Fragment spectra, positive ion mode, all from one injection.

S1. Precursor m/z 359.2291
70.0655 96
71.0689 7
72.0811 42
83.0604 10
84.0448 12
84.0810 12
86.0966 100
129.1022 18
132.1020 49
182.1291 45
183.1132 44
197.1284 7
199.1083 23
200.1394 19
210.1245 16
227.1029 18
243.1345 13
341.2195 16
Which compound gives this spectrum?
Tentatively Gln-Val-Leu, CC(C)CC(NC(=O)C(NC(=O)C(N)CCC(N)=O)C(C)C)C(=O)O or a related isomer (C16H30N4O5, [M+H]+). (p = 0.51). Eluted at 1.6 min.
Peak formulas, by exact mass: 70.0655 C4H8N+ | 72.0811 C4H10N+ | 83.0604 C4H7N2+ | 84.0448 C4H6NO+ | 84.0810 C5H10N+ | 86.0966 C5H12N+ | 132.1020 C6H14NO2+ | 182.1291 C9H16N3O+ (C7H15NO4 lost) | 183.1132 C9H15N2O2+ (C7H16N2O3 lost) | 197.1284 C10H17N2O2+ (C6H14N2O3 lost) | 199.1083 C9H15N2O3+ (C7H16N2O2 lost) | 200.1394 C9H18N3O2+ (C7H13NO3 lost) | 210.1245 C10H16N3O2+ (C6H15NO3 lost) | 227.1029 C10H15N2O4+ (C6H16N2O lost) | 243.1345 C11H19N2O4+ (C5H12N2O lost) | 341.2195 C16H29N4O4+ (H2O lost)
Possible structures for C16H30N4O5 [M+H]+ (probability): Gln-Val-Leu, CC(C)CC(NC(=O)C(NC(=O)C(N)CCC(N)=O)C(C)C)C(=O)O (17%) | Gln-Val-Ile, CCC(C)C(NC(=O)C(NC(=O)C(N)CCC(N)=O)C(C)C)C(=O)O (10%) | Gln-Leu-Val, CC(C)CC(NC(=O)C(N)CCC(N)=O)C(=O)NC(C(=O)O)C(C)C (5%) | something else (68%)

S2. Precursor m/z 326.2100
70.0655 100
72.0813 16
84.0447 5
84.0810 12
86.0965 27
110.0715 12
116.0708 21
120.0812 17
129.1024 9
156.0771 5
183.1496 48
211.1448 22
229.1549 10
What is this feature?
Tentative formulas, best first: C13H32N3O4S+ (97% of fragment height). Fragments with one fitting formula: 120.0812 C8H10N+, 116.0708 C5H10NO2+, 110.0715 C5H8N3+, 86.0965 C5H12N+, 84.0810 C5H10N+, 72.0813 C4H10N+, 70.0655 C4H8N+. Eluted at 1.6 min.

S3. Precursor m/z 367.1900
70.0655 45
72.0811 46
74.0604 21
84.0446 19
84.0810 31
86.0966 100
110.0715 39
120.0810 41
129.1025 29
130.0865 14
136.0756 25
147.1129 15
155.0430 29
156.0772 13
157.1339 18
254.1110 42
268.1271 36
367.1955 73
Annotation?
Fragments with one fitting formula: 157.1339 C8H17N2O+, 147.1129 C6H15N2O2+, 130.0865 C6H12NO2+, 120.0810 C8H10N+, 110.0715 C5H8N3+, 86.0966 C5H12N+, 84.0810 C5H10N+, 84.0446 C4H6NO+, 74.0604 C3H8NO+, 72.0811 C4H10N+, 70.0655 C4H8N+. Eluted at 1.9 min.

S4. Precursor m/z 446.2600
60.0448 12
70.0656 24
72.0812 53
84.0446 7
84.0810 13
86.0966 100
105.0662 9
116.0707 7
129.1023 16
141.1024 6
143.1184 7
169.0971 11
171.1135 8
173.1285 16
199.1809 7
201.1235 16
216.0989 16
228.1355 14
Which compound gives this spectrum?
Ion C19H36N5O7+, likely [M+H]+ of C19H35N5O7; structure open. A better scan would help confirm this. (p = 0.81). Eluted at 2.0 min.
Peak formulas, by exact mass: 60.0448 C2H6NO+ | 70.0656 C4H8N+ | 72.0812 C4H10N+ | 84.0446 C4H6NO+ | 84.0810 C5H10N+ | 86.0966 C5H12N+ | 105.0662 C3H9N2O2+ | 116.0707 C5H10NO2+ | 141.1024 C7H13N2O+ | 143.1184 C7H15N2O+ | 169.0971 C8H13N2O2+ | 171.1135 C8H15N2O2+ | 173.1285 C8H17N2O2+ | 199.1809 C11H23N2O+ | 201.1235 C9H17N2O3+ | 216.0989 C8H14N3O4+ | 228.1355 C10H18N3O3+

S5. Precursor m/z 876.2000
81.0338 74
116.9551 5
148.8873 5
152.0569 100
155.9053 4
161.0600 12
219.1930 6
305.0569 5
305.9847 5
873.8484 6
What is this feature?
Ion C30H40N9O18P2+, likely [M+H]+ of C30H39N9O18P2; structure open. (p = 0.82). Eluted at 2.0 min.
Peak formulas, by exact mass: 81.0338 C5H5O+ | 152.0569 C5H6N5O+ | 219.1930 C8H23N6O+
Possible structures for C30H39N9O18P2 [M+H]+ (probability): Cc1cn(C2CC(OP(=O)(O)OCC3OC(n4cc(C)c(=O)[nH]c4=O)CC3OP(=O)(O)OCC3OC(n4cnc5c(=O)[nH]c(N)nc54)CC3O)C(CO)O2)c(=O)[nH]c1=O (16%) | Cc1cn(C2CC(O)C(COP(=O)(O)OC3CC(n4cnc5c(=O)[nH]c(N)nc54)OC3COP(=O)(O)OC3CC(n4cc(C)c(=O)[nH]c4=O)OC3CO)O2)c(=O)[nH]c1=O (12%) | Cc1cn(C2CC(O)C(COP(=O)(O)OC3CC(n4cc(C)c(=O)[nH]c4=O)OC3COP(=O)(O)OC3CC(n4cnc5c(=O)[nH]c(N)nc54)OC3CO)O2)c(=O)[nH]c1=O (in silico) (3%) | something else (69%)

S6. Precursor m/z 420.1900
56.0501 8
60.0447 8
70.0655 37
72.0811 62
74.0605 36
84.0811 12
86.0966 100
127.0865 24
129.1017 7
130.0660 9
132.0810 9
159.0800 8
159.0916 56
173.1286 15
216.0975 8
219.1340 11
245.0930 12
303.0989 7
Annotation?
Tentative composition C19H31KN3O5+. This ion alone may not settle the call. (p = 0.54). Eluted at 1.8 min.
Peak formulas, by exact mass: 56.0501 C3H6N+ | 60.0447 C2H6NO+ | 70.0655 C4H8N+ | 72.0811 C4H10N+ | 74.0605 C3H8NO+ | 84.0811 C5H10N+ | 86.0966 C5H12N+ | 127.0865 C6H11N2O+ | 130.0660 C9H8N+ | 132.0810 C9H10N+ | 159.0800 C11H11O+ | 159.0916 C10H11N2+ | 173.1286 C8H17N2O2+ | 216.0975 C8H14N3O4+ | 219.1340 C9H19N2O4+ | 245.0930 C11H16KN3O+• | 303.0989 C15H20KO4+ (C4H11N3O lost)

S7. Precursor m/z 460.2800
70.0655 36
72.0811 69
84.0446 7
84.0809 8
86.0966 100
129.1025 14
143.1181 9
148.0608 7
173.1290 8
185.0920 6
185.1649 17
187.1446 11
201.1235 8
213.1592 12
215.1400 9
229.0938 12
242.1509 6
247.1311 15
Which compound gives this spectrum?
Tentative formulas, best first: C25H38N3O5+ (97% of fragment height). Fragments with one fitting formula: 173.1290 C8H17N2O2+, 143.1181 C7H15N2O+, 86.0966 C5H12N+, 84.0809 C5H10N+, 84.0446 C4H6NO+, 72.0811 C4H10N+, 70.0655 C4H8N+. Eluted at 1.9 min.

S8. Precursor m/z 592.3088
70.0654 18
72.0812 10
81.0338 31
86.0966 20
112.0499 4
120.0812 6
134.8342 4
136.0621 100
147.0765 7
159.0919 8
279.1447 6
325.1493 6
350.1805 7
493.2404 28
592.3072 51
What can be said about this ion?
Tentative composition C25H43N7NaO8+. This ion alone may not settle the call. (p = 0.64). Eluted at 1.9 min.
Peak formulas, by exact mass: 70.0654 C4H8N+ | 72.0812 C4H10N+ | 81.0338 C5H5O+ | 86.0966 C5H12N+ | 120.0812 C8H10N+ | 136.0621 C5H6N5+ | 147.0765 C5H11N2O3+ | 159.0919 C10H11N2+ | 325.1493 C12H22N4NaO5+ | 592.3072 precursor

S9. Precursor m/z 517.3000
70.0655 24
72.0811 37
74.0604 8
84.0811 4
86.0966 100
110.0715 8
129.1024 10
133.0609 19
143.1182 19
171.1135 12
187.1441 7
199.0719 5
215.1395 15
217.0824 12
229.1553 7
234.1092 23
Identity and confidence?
Tentative composition C22H41N6O8+. A better scan would help confirm this. (p = 0.66). Eluted at 1.9 min.
Peak formulas, by exact mass: 70.0655 C4H8N+ | 72.0811 C4H10N+ | 74.0604 C3H8NO+ | 84.0811 C5H10N+ | 86.0966 C5H12N+ | 110.0715 C5H8N3+ | 133.0609 C4H9N2O3+ | 143.1182 C7H15N2O+ | 171.1135 C8H15N2O2+ | 187.1441 C9H19N2O2+ | 199.0719 C8H11N2O4+ | 215.1395 C10H19N2O3+ | 217.0824 C8H13N2O5+ | 229.1553 C11H21N2O3+ | 234.1092 C8H16N3O5+

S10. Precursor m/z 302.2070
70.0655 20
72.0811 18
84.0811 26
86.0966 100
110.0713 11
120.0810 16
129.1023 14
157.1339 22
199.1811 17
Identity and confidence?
Ion C14H28N3O4+, likely [M+H]+ of C14H27N3O4; structure open. A better scan would help confirm this. (p = 0.85). Eluted at 1.6 min.
Peak formulas, by exact mass: 70.0655 C4H8N+ | 72.0811 C4H10N+ | 84.0811 C5H10N+ | 86.0966 C5H12N+ | 110.0713 C5H8N3+ (C9H20O4 lost) | 120.0810 C8H10N+ (C6H18N2O4 lost) | 157.1339 C8H17N2O+ (C6H11NO3 lost) | 199.1811 C11H23N2O+ (C3H5NO3 lost)
Possible structures for C14H27N3O4 [M+H]+ (probability): Ala-Ile-Val, CCC(C)C(NC(=O)C(C)N)C(=O)NC(C(=O)O)C(C)C (9%) | Ala-Leu-Val, CC(C)CC(NC(=O)C(C)N)C(=O)NC(C(=O)O)C(C)C (4%) | something else (87%)

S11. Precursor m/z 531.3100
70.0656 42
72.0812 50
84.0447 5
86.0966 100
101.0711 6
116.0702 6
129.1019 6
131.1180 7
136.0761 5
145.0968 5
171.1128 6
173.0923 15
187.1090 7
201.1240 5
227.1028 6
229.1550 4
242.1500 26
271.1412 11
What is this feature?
Fragments with one fitting formula: 173.0923 C7H13N2O3+, 145.0968 C6H13N2O2+, 136.0761 C8H10NO+, 131.1180 C6H15N2O+, 116.0702 C5H10NO2+, 101.0711 C4H9N2O+, 86.0966 C5H12N+, 72.0812 C4H10N+, 70.0656 C4H8N+. Eluted at 1.9 min.

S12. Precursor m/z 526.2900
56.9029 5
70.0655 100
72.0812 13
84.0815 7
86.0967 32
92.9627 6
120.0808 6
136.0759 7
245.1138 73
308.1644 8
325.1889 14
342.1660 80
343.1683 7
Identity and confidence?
Tentatively CCC(C)C(N)C(=O)NC(C)C(=O)N1CCCC1C(=O)N1CCCC1C(=O)NC(CCC(=O)O)C(=O)O or a related isomer (C24H39N5O8, [M+H]+). Likely class: Polypeptides. (p = 0.51). Eluted at 1.8 min.
Peak formulas, by exact mass: 70.0655 C4H8N+ | 72.0812 C4H10N+ | 84.0815 C5H10N+ | 86.0967 C5H12N+ | 120.0808 C8H10N+ | 136.0759 C8H10NO+ | 245.1138 C10H17N2O5+ | 342.1660 C15H24N3O6+ (C9H16N2O2 lost)
Possible structures for C24H39N5O8 [M+H]+ (probability): CCC(C)C(N)C(=O)NC(C)C(=O)N1CCCC1C(=O)N1CCCC1C(=O)NC(CCC(=O)O)C(=O)O (21%) | CC(C)CC(N)C(=O)NC(C)C(=O)N1CCCC1C(=O)N1CCCC1C(=O)NC(CCC(=O)O)C(=O)O (in silico) (3%) | something else (76%)

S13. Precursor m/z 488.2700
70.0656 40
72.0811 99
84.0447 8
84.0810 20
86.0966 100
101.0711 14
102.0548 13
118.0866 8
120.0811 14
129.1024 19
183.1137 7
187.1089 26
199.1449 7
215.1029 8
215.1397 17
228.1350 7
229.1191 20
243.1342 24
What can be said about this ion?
Tentative composition C21H38N5O8+. (p = 0.68). Eluted at 1.5 min.
Peak formulas, by exact mass: 70.0656 C4H8N+ | 72.0811 C4H10N+ | 84.0447 C4H6NO+ | 84.0810 C5H10N+ | 86.0966 C5H12N+ | 101.0711 C4H9N2O+ | 102.0548 C4H8NO2+ | 118.0866 C5H12NO2+ | 120.0811 C8H10N+ | 183.1137 C9H15N2O2+ | 187.1089 C8H15N2O3+ | 199.1449 C10H19N2O2+ | 215.1029 C9H15N2O4+ | 215.1397 C10H19N2O3+ | 228.1350 C10H18N3O3+ | 229.1191 C10H17N2O4+ | 243.1342 C11H19N2O4+

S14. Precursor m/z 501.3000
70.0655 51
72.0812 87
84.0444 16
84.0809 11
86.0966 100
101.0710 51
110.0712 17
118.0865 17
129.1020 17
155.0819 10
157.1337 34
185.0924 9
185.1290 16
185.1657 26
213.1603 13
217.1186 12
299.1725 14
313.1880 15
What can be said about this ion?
Tentative formulas, best first: C25H45N2O6S+ (93% of fragment height). Fragments with one fitting formula: 157.1337 C8H17N2O+, 155.0819 C7H11N2O2+, 118.0865 C5H12NO2+, 110.0712 C5H8N3+, 101.0710 C4H9N2O+, 86.0966 C5H12N+, 84.0809 C5H10N+, 84.0444 C4H6NO+, 72.0812 C4H10N+, 70.0655 C4H8N+. Eluted at 1.9 min.

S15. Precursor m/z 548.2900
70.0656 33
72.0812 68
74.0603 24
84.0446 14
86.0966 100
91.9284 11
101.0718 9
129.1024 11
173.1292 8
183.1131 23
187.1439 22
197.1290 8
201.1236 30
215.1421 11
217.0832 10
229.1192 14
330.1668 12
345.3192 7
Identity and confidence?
Fragments with one fitting formula: 101.0718 C4H9N2O+, 86.0966 C5H12N+, 84.0446 C4H6NO+, 74.0603 C3H8NO+, 72.0812 C4H10N+, 70.0656 C4H8N+. Eluted at 1.9 min.

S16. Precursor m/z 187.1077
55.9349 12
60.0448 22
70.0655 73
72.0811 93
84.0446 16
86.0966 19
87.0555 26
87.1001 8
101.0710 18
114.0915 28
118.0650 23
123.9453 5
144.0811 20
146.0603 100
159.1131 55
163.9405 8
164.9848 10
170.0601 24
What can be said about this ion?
The ion is C8H15N2O3+. (p = 0.98). Eluted at 1.6 min.
Peak formulas, by exact mass: 60.0448 C2H6NO+ (C6H9NO2 lost) | 70.0655 C4H8N+ (C4H7NO3 lost) | 72.0811 C4H10N+ (C4H5NO3 lost) | 84.0446 C4H6NO+ (C4H9NO2 lost) | 86.0966 C5H12N+ (C3H3NO3 lost) | 87.0555 C3H7N2O+ (C5H8O2 lost) | 101.0710 C4H9N2O+ (C4H6O2 lost) | 114.0915 C6H12NO+ (C2H3NO2 lost) | 159.1131 C7H15N2O2+ (CO lost)
Possible structures for C8H14N2O3 [M+H]+ (probability): 3-(hydroxymethyl)-6-propan-2-ylpiperazine-2,5-dione, CC(C)C1NC(=O)C(CO)NC1=O (26%) | something else (74%)

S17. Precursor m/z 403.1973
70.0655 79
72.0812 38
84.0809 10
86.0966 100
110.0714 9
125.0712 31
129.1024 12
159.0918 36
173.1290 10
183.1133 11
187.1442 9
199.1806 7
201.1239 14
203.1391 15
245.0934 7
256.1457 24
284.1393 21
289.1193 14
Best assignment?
Likely CC(O)C(NC(=O)C(Cc1c[nH]c2ccccc12)NC(=O)C1CCCN1)C(=O)O or a close isomer (C20H26N4O5, [M+H]+). (p = 0.74). Eluted at 2.0 min.
Peak formulas, by exact mass: 70.0655 C4H8N+ | 72.0812 C4H10N+ | 84.0809 C5H10N+ | 86.0966 C5H12N+ | 110.0714 C5H8N3+ | 125.0712 C6H9N2O+ | 159.0918 C10H11N2+ | 173.1290 C8H17N2O2+ | 183.1133 C9H15N2O2+ | 187.1442 C9H19N2O2+ | 201.1239 C9H17N2O3+ | 203.1391 C9H19N2O3+ | 245.0934 C13H13N2O3+ (C7H14N2O2 lost) | 256.1457 C15H18N3O+ (C5H9NO4 lost) | 284.1393 C16H18N3O2+ (C4H9NO3 lost) | 289.1193 C15H17N2O4+ (C5H10N2O lost)
Possible structures for C20H26N4O5 [M+H]+ (probability): CC(O)C(NC(=O)C(Cc1c[nH]c2ccccc12)NC(=O)C1CCCN1)C(=O)O (74%) | something else (26%)

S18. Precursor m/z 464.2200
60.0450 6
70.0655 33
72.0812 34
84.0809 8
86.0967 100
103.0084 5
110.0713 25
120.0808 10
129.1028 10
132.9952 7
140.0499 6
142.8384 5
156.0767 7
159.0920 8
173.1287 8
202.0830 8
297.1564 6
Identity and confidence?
Tentative composition C18H34N5O7S+. A better scan would help confirm this. (p = 0.52). Eluted at 1.7 min.
Peak formulas, by exact mass: 60.0450 C2H6NO+ | 70.0655 C4H8N+ | 72.0812 C4H10N+ | 84.0809 C5H10N+ | 86.0967 C5H12N+ | 110.0713 C5H8N3+ | 120.0808 C8H10N+ | 132.9952 C4H5O3S+ | 156.0767 C6H10N3O2+ | 159.0920 C10H11N2+ | 173.1287 C8H17N2O2+ | 202.0830 C7H12N3O4+ | 297.1564 C13H21N4O4+ (C5H13NO3S lost)

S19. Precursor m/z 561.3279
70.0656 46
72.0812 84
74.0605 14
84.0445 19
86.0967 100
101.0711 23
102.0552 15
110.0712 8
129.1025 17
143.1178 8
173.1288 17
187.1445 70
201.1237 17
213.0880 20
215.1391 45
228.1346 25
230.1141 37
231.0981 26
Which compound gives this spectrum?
Tentative formulas, best first: C29H45N4O7+ (100% of fragment height). Fragments with one fitting formula: 173.1288 C8H17N2O2+, 110.0712 C5H8N3+, 102.0552 C4H8NO2+, 101.0711 C4H9N2O+, 86.0967 C5H12N+, 84.0445 C4H6NO+, 74.0605 C3H8NO+, 72.0812 C4H10N+, 70.0656 C4H8N+. Eluted at 2.0 min.

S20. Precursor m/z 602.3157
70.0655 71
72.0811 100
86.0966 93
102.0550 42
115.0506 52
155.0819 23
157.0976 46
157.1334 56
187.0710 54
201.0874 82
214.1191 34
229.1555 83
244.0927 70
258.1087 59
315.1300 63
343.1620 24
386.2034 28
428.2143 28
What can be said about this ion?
Ion C25H44N7O10+, likely [M+H]+ of C25H43N7O10; structure open. A better scan would help confirm this. (p = 0.87). Eluted at 1.8 min.
Peak formulas, by exact mass: 70.0655 C4H8N+ | 72.0811 C4H10N+ | 86.0966 C5H12N+ | 102.0550 C4H8NO2+ | 115.0506 C4H7N2O2+ | 155.0819 C7H11N2O2+ | 157.0976 C7H13N2O2+ | 157.1334 C8H17N2O+ | 187.0710 C7H11N2O4+ | 201.0874 C8H13N2O4+ | 214.1191 C9H16N3O3+ | 229.1555 C11H21N2O3+ | 244.0927 C9H14N3O5+ | 258.1087 C10H16N3O5+ | 428.2143 C18H30N5O7+ (C7H14N2O3 lost)

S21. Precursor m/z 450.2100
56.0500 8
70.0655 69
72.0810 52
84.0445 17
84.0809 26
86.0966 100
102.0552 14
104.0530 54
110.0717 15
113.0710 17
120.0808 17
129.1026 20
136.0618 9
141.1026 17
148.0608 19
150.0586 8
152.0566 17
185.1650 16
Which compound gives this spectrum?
Ion C18H33N4O7S+, likely [M+H]+ of C18H32N4O7S; structure open. Likely class: Polypeptides. The selected precursor is its M+1 isotope peak. (p = 0.91). Eluted at 1.9 min.

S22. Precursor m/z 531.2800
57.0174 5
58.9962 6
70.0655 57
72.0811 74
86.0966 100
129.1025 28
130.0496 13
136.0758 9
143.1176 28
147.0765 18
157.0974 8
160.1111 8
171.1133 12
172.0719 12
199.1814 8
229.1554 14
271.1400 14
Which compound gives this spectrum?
Fragments with one fitting formula: 172.0719 C6H10N3O3+, 171.1133 C8H15N2O2+, 157.0974 C7H13N2O2+, 147.0765 C5H11N2O3+, 136.0758 C8H10NO+, 130.0496 C5H8NO3+, 86.0966 C5H12N+, 72.0811 C4H10N+, 70.0655 C4H8N+. Eluted at 1.5 min.

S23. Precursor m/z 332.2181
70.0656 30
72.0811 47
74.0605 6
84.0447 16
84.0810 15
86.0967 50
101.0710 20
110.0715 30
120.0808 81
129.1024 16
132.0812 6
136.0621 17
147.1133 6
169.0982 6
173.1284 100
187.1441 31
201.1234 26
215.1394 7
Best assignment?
Ion C15H30N3O5+, likely [M+H]+ of C15H29N3O5; structure open. (p = 0.99). Eluted at 1.6 min.
Peak formulas, by exact mass: 70.0656 C4H8N+ | 72.0811 C4H10N+ | 74.0605 C3H8NO+ | 84.0447 C4H6NO+ | 84.0810 C5H10N+ | 86.0967 C5H12N+ | 101.0710 C4H9N2O+ | 110.0715 C5H8N3+ | 120.0808 C8H10N+ | 132.0812 C9H10N+ | 147.1133 C6H15N2O2+ (C9H15NO3 lost) | 169.0982 C8H13N2O2+ (C7H17NO3 lost) | 173.1284 C8H17N2O2+ (C7H13NO3 lost) | 187.1441 C9H19N2O2+ (C6H11NO3 lost) | 201.1234 C9H17N2O3+ (C6H13NO2 lost) | 215.1394 C10H19N2O3+ (C5H11NO2 lost)
Possible structures for C15H29N3O5 [M+H]+ (probability): Thr-Val-Leu, CC(C)CC(NC(=O)C(NC(=O)C(N)C(C)O)C(C)C)C(=O)O (7%) | Thr-Val-Ile, CCC(C)C(NC(=O)C(NC(=O)C(N)C(C)O)C(C)C)C(=O)O (3%) | something else (90%)

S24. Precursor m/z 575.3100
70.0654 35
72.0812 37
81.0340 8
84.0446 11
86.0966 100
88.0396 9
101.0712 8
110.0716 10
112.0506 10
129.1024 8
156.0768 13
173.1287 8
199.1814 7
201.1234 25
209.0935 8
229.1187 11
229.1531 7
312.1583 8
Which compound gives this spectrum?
Fragments with one fitting formula: 173.1287 C8H17N2O2+, 156.0768 C6H10N3O2+, 112.0506 C4H6N3O+, 110.0716 C5H8N3+, 101.0712 C4H9N2O+, 88.0396 C3H6NO2+, 86.0966 C5H12N+, 84.0446 C4H6NO+, 81.0340 C5H5O+, 72.0812 C4H10N+, 70.0654 C4H8N+. Eluted at 1.9 min.

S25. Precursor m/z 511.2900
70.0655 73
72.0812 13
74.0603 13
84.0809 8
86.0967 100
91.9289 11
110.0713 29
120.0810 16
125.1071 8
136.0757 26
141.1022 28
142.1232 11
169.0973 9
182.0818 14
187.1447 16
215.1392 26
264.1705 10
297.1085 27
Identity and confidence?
Fragments with one fitting formula: 142.1232 C8H16NO+, 125.1071 C7H13N2+, 120.0810 C8H10N+, 110.0713 C5H8N3+, 86.0967 C5H12N+, 84.0809 C5H10N+, 74.0603 C3H8NO+, 72.0812 C4H10N+, 70.0655 C4H8N+. Eluted at 1.9 min.

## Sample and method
Species: Mus musculus
Mass spectrometer: Q Exactive
Study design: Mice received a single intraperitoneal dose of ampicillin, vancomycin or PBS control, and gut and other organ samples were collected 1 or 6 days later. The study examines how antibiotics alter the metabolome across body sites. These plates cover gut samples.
Sample metadata: method: reverse phase C18, positive ESI, Q Exactive; extract: methanol-water (1:1); material: jejunum
Project: ABX 3D Mouse Plates 1-16
MassIVE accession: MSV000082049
